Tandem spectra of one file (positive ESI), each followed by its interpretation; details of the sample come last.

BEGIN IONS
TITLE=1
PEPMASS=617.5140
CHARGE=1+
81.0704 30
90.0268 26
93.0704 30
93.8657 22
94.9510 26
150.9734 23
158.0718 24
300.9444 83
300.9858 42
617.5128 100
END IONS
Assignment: Tentative composition C39H69O5+. Some main peaks are unassigned, so the spectrum may be mixed. tR 133 s. Energy setting: 40.

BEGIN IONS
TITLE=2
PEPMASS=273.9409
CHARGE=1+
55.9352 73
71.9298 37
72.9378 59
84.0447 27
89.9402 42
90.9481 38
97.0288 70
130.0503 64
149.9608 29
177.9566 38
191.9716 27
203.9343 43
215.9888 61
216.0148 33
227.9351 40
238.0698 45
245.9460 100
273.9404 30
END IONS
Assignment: Reads as inorganic or metal-containing ion. (p = 0.80) The spectrum may be mixed. tR 134 s. Energy setting: 40.

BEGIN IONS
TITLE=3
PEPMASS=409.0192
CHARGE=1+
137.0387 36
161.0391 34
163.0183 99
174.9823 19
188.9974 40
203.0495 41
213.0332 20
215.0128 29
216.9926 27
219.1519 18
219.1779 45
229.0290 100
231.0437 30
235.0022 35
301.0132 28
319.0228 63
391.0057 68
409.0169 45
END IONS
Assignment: Reads as metal adduct ion. (p = 0.76). tR 132 s. Energy setting: 40.

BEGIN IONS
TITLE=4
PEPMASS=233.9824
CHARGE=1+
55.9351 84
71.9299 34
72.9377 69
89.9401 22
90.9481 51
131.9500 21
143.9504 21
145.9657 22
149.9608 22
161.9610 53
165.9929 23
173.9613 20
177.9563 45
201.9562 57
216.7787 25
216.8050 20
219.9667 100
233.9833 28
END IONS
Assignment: Reads as inorganic or metal-containing ion. (p = 0.80). tR 134 s. Energy setting: 40.

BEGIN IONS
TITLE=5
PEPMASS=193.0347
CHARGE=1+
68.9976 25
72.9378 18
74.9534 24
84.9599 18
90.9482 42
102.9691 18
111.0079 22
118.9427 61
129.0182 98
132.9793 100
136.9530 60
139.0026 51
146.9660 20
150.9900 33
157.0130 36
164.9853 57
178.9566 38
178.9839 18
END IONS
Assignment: The ion is C6H9O7+. Some main peaks are unassigned, so the spectrum may be mixed. The spectrum may be mixed. tR 135 s. Energy setting: 40.

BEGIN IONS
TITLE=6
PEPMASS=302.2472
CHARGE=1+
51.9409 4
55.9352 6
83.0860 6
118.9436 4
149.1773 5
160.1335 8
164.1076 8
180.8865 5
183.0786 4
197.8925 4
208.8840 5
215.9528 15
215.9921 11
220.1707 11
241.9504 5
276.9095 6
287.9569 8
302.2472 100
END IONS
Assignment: Tentative composition C20H32NO+. A better scan would help confirm this. tR 134 s. Energy setting: 40.

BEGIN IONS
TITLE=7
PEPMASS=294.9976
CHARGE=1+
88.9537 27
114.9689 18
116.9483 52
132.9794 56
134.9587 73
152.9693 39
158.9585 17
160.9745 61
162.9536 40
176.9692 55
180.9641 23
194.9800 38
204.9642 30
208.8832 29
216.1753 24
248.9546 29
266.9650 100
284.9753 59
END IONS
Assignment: Reads as inorganic or metal-containing ion. (p = 0.80) The spectrum may be mixed. tR 132 s. Energy setting: 40.

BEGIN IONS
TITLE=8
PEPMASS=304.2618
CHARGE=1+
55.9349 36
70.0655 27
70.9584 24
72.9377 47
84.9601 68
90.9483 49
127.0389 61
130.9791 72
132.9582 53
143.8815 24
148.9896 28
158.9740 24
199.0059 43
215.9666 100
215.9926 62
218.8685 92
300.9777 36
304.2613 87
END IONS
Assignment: The ion is C18H35NNaO+. Another ion of the same compound would help confirm this. Some main peaks are unassigned, so the spectrum may be mixed. The spectrum may be mixed. tR 134 s. Energy setting: 40.

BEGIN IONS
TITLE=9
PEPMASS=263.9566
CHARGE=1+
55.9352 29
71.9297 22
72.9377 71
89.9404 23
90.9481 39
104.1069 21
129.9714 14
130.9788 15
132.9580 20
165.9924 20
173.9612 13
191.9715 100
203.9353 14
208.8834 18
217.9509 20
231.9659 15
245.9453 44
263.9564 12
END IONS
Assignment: Reads as inorganic or metal-containing ion. (p = 0.80). tR 134 s. Energy setting: 40.

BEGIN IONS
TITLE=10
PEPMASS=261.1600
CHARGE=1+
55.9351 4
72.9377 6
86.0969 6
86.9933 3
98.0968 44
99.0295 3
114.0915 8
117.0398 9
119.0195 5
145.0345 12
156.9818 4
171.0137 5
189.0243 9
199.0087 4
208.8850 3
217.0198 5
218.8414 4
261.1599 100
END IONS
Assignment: By mass alone: 114.0915 C6H12NO+, 98.0968 C6H12N+, 86.0969 C5H12N+. Ranked ion formulas (unconfirmed): C15H21N2O2+ (score 0.10, explains 28%). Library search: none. The spectrum may be mixed. tR 134 s. Energy setting: 40.

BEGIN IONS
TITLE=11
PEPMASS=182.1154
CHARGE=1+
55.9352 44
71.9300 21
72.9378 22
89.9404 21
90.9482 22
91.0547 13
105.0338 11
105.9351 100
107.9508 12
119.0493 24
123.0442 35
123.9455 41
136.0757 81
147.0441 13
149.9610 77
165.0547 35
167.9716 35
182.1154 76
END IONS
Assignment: The ion is C8H17NNaO2+. Another ion of the same compound would help confirm this. Some main peaks are unassigned, so the spectrum may be mixed. The spectrum may be mixed. tR 135 s. Energy setting: 40.

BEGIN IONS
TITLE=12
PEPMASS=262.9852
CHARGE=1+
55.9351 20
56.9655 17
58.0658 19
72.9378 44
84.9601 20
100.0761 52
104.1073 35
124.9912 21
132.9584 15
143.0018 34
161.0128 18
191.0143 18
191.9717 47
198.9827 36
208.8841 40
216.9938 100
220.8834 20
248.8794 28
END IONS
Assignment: By mass alone: 58.0658 C3H8N+. Formula: undetermined. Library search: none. The spectrum may be mixed. tR 133 s. Energy setting: 40.

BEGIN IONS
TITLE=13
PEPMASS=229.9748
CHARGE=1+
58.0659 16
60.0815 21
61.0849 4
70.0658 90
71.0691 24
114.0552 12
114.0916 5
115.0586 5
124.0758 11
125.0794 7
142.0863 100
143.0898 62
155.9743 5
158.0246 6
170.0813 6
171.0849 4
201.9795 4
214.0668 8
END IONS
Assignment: Formula: undetermined. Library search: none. The spectrum may be mixed. tR 134 s. Energy setting: 40.

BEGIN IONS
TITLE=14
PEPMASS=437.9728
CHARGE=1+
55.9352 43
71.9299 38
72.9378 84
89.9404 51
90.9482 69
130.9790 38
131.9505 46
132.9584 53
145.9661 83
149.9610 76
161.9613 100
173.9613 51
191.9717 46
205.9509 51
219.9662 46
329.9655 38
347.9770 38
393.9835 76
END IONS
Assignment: Reads as inorganic or metal-containing ion. (p = 0.80). tR 133 s. Energy setting: 40.

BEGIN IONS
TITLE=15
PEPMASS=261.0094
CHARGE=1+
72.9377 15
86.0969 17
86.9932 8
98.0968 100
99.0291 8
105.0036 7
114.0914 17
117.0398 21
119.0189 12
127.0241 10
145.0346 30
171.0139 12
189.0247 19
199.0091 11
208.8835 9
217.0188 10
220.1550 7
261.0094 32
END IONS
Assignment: Formula: undetermined. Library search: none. The spectrum may be mixed. tR 133 s. Energy setting: 40.

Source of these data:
Organism or sample type: Triticum aestivum
Acquired on: Thermo Q Exactive HF-X Orbitrap
This injection: strain: Zhengmai 7698; extract: 80% methanol; material: grain; method: positive polarity, C18; chromatography: Reversed phase; Thermo Hypersil GOLD C18 (100 x 2.1mm, 1.9um); cultivar: ZM7698
Title: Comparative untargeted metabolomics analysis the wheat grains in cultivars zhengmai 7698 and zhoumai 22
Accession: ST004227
